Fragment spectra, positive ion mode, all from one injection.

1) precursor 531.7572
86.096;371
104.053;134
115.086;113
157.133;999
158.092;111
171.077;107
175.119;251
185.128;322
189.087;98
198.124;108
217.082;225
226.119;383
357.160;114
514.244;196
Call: Small ions: 171.077 C7H11N2O3+, 158.092 C6H12N3O2+, 157.133 C8H17N2O+, 115.086 C5H11N2O+, 86.096 C5H12N+. No formula scored well. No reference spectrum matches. Retention 218 s.

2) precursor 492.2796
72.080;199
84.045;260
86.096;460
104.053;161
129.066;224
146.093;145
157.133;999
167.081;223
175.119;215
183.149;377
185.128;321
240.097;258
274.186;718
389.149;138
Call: Small ions: 167.081 C8H11N2O2+, 129.066 C5H9N2O2+, 86.096 C5H12N+, 72.080 C4H10N+. No formula scored well. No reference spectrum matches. Retention 219 s.

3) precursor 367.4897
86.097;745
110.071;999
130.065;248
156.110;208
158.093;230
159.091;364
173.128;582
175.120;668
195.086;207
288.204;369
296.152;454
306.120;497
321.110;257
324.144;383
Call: Small ions: 159.091 C10H11N2+, 158.093 C6H12N3O2+, 130.065 C9H8N+, 110.071 C5H8N3+, 86.097 C5H12N+. No formula scored well. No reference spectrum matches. Retention 220 s.

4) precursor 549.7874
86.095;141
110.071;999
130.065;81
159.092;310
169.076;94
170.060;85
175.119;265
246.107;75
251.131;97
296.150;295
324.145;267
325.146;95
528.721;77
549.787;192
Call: Small ions: 159.092 C10H11N2+, 130.065 C9H8N+, 110.071 C5H8N3+. No formula scored well. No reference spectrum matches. Retention 220 s.

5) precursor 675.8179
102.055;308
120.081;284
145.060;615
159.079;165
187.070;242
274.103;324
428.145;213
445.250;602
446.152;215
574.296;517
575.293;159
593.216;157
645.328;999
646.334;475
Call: Small ions: 145.060 C5H9N2O3+, 120.081 C8H10N+, 102.055 C4H8NO2+. No formula scored well. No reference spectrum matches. Retention 222 s.

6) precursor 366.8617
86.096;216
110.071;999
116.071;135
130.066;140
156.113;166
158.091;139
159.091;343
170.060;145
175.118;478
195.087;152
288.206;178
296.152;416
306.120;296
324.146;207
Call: Small ions: 156.113 C7H14N3O+, 116.071 C5H10NO2+, 110.071 C5H8N3+, 86.096 C5H12N+. No formula scored well. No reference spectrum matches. Retention 222 s.

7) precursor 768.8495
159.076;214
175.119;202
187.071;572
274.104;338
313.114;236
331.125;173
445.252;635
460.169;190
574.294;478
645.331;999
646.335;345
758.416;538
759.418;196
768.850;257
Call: Small ions: 159.076 C6H11N2O3+. No formula scored well. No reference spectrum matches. Retention 222 s.

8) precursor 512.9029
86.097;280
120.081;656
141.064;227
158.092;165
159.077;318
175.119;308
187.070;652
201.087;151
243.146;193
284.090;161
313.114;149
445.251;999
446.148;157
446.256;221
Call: Small ions: 159.077 C6H11N2O3+, 158.092 C6H12N3O2+, 120.081 C8H10N+. No formula scored well. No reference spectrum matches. Retention 223 s.

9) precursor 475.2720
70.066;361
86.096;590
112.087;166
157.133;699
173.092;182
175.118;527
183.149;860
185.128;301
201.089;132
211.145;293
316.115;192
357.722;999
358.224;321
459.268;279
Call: Small ions: 173.092 C7H13N2O3+, 112.087 C5H10N3+, 86.096 C5H12N+, 70.066 C4H8N+. No formula scored well. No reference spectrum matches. Retention 224 s.

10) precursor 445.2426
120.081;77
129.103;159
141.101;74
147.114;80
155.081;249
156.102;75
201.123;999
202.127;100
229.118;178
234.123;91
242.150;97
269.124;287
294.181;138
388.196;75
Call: Small ions: 156.102 C8H14NO2+, 155.081 C7H11N2O2+, 129.103 C6H13N2O+, 120.081 C8H10N+. No formula scored well. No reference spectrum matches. Retention 225 s.

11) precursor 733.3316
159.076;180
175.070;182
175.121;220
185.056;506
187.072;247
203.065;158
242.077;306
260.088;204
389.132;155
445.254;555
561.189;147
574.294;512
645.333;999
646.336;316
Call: Small ions: 159.076 C6H11N2O3+. No formula scored well. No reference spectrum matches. Retention 225 s.

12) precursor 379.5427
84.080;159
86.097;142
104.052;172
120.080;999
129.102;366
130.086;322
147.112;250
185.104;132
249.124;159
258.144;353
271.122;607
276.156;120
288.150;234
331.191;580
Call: Small ions: 147.112 C6H15N2O2+, 130.086 C6H12NO2+, 129.102 C6H13N2O+, 120.080 C8H10N+, 86.097 C5H12N+, 84.080 C5H10N+. No formula scored well. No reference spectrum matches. Retention 226 s.

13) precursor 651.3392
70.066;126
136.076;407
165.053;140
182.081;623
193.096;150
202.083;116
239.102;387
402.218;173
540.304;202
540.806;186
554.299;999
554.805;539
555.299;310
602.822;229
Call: Small ions: 136.076 C8H10NO+, 70.066 C4H8N+. No formula scored well. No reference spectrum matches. Retention 227 s.

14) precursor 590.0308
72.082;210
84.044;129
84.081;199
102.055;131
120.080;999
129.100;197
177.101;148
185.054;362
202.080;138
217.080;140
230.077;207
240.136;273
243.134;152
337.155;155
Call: Small ions: 120.080 C8H10N+, 102.055 C4H8NO2+, 84.081 C5H10N+, 84.044 C4H6NO+. No formula scored well. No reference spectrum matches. Retention 228 s.

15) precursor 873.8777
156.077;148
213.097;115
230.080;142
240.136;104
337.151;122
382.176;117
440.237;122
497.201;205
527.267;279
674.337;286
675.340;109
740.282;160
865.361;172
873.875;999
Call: Small ions: 156.077 C6H10N3O2+. No formula scored well. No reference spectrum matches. Retention 228 s.

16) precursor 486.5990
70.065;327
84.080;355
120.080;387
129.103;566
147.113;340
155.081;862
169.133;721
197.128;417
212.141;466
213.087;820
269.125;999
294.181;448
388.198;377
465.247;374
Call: Small ions: 169.133 C9H17N2O+, 155.081 C7H11N2O2+, 147.113 C6H15N2O2+, 129.103 C6H13N2O+, 120.080 C8H10N+, 84.080 C5H10N+, 70.065 C4H8N+. No formula scored well. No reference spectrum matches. Retention 229 s.

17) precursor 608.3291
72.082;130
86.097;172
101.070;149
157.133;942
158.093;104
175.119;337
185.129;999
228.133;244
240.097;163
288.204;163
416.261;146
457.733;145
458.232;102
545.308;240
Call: Small ions: 157.133 C8H17N2O+, 86.097 C5H12N+. Formula candidates: C29H46N5O9+ (score 0.08, explains 82%). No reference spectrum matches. Retention 230 s.

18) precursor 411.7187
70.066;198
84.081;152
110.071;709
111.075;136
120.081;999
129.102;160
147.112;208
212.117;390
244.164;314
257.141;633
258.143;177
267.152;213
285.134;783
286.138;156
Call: Small ions: 129.102 C6H13N2O+, 120.081 C8H10N+, 110.071 C5H8N3+, 70.066 C4H8N+. No formula scored well. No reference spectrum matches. Retention 231 s.

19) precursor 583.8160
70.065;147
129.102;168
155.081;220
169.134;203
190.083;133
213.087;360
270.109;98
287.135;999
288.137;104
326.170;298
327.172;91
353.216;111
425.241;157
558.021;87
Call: Small ions: 169.134 C9H17N2O+, 70.065 C4H8N+. No formula scored well. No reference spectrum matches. Retention 232 s.

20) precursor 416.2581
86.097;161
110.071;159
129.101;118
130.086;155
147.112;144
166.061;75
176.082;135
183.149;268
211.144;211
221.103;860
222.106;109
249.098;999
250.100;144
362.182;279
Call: Small ions: 147.112 C6H15N2O2+, 130.086 C6H12NO2+, 110.071 C5H8N3+, 86.097 C5H12N+. No formula scored well. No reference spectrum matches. Retention 234 s.

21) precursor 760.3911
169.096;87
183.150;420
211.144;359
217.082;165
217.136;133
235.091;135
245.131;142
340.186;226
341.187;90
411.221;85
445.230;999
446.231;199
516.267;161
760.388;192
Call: Likely formula C33H57N7O11S ([M+H]+, ion C33H58N7O11S+). Class: Polypeptides. Estimated probability 0.74. Retention 235 s.
Annotated peaks: 183.150 C10H19N2O+; 211.144 C11H19N2O2+; 235.091 C8H15N2O6+; 340.186 C16H26N3O5+; 516.267 C22H38N5O9+; 760.388 precursor

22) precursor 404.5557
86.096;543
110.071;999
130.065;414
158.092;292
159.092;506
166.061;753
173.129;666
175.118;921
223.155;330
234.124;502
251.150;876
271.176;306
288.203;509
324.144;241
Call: Small ions: 173.129 C8H17N2O2+, 159.092 C10H11N2+, 158.092 C6H12N3O2+, 130.065 C9H8N+, 110.071 C5H8N3+, 86.096 C5H12N+. No formula scored well. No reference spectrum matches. Retention 236 s.

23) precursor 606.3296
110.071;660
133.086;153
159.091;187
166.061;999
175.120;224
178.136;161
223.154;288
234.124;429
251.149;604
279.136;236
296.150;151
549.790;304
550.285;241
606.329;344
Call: Small ions: 159.091 C10H11N2+, 133.086 C6H13O3+, 110.071 C5H8N3+. No formula scored well. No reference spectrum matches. Retention 236 s.

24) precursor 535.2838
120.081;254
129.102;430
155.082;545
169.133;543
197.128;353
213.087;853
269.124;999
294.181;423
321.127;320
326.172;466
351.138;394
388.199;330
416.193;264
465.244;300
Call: Small ions: 169.133 C9H17N2O+, 155.082 C7H11N2O2+, 129.102 C6H13N2O+, 120.081 C8H10N+. No formula scored well. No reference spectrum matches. Retention 237 s.

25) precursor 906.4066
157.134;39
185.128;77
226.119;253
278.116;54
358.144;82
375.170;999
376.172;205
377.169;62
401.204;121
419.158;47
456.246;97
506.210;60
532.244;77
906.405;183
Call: [M+H]+ of C37H63N9O13S2; a weak lead is CSCCC(NC(=O)C(CCC(N)=O)NC(=O)C1CCCN1C(=O)C(CCSC)NC(=O)C(CC(=O)O)NC(=O)C(NC(=O)C(CC(C)C)NC(=O)C(C)N)C(C)O)C(=O)O or something close to it. Estimated probability 0.52. Retention 238 s.
Annotated peaks: 185.128 C9H17N2O2+; 906.405 precursor
Candidates for C37H63N9O13S2 [M+H]+, with the chance of each: CSCCC(NC(=O)C(CCC(N)=O)NC(=O)C1CCCN1C(=O)C(CCSC)NC(=O)C(CC(=O)O)NC(=O)C(NC(=O)C(CC(C)C)NC(=O)C(C)N)C(C)O)C(=O)O (0.40); CSCCC(NC(=O)C(CCC(N)=O)NC(=O)C1CCCN1C(=O)C(CCSC)NC(=O)C(CC(=O)O)NC(=O)C(NC(=O)C(C)NC(=O)C(N)CC(C)C)C(C)O)C(=O)O (in silico) (0.03); none of these (0.57)

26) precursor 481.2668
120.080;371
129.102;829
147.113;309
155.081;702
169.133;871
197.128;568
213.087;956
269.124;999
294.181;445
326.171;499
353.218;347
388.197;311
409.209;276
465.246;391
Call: Small ions: 169.133 C9H17N2O+, 155.081 C7H11N2O2+, 147.113 C6H15N2O2+, 129.102 C6H13N2O+, 120.080 C8H10N+. No formula scored well. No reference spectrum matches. Retention 238 s.

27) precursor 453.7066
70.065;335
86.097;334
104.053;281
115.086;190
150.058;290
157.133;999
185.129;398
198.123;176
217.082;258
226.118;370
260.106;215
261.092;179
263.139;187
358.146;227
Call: Small ions: 157.133 C8H17N2O+, 115.086 C5H11N2O+, 86.097 C5H12N+, 70.065 C4H8N+. No formula scored well. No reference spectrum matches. Retention 238 s.

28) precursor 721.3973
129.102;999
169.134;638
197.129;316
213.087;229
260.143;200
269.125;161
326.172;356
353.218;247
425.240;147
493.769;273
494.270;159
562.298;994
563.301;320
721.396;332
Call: Small ions: 169.134 C9H17N2O+, 129.102 C6H13N2O+. No formula scored well. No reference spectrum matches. Retention 239 s.

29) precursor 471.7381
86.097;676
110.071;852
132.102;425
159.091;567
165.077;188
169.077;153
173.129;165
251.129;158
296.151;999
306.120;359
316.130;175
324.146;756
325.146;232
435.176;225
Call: Small ions: 173.129 C8H17N2O2+, 159.091 C10H11N2+, 132.102 C6H14NO2+, 110.071 C5H8N3+, 86.097 C5H12N+. No formula scored well. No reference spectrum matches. Retention 240 s.

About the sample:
Sample origin: Homo sapiens
Mass spectrometer: maXis
Sample: material: blood plasma; clinical group: HIV+, Never MDD; aids status: non-AIDS
Dataset: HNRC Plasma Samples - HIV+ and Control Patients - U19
